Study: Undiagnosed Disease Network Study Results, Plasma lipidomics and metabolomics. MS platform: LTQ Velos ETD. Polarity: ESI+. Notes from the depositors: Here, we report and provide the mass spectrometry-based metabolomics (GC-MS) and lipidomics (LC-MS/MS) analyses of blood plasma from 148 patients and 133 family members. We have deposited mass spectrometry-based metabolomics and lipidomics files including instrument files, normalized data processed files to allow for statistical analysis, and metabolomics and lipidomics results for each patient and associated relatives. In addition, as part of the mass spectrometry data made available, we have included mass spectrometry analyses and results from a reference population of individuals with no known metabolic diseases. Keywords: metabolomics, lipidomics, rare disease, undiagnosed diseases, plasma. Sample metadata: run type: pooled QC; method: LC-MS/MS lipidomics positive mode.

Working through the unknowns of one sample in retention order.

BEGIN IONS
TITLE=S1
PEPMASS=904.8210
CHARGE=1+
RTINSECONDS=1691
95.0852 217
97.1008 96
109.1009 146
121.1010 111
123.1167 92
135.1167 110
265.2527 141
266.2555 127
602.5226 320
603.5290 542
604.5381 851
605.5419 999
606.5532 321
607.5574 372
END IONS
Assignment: Ion formula C57H108NO6+; adduct and structure open. What was isolated is the M+2 isotope of that ion.

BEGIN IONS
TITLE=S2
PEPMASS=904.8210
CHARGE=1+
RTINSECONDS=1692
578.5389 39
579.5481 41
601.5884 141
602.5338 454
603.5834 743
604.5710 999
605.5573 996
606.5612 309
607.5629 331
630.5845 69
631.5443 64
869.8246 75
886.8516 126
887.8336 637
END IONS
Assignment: Best ion formula, uncertain: C57H108NO6+. What was isolated is the M+2 isotope of that ion.

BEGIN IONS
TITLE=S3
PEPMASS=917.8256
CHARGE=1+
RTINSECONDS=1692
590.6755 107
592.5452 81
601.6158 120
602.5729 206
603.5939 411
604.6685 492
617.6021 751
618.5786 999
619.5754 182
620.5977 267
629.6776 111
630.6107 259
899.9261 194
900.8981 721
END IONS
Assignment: Best ion formula, uncertain: C57H109N2O6+. Another ion of the same compound would help confirm this.
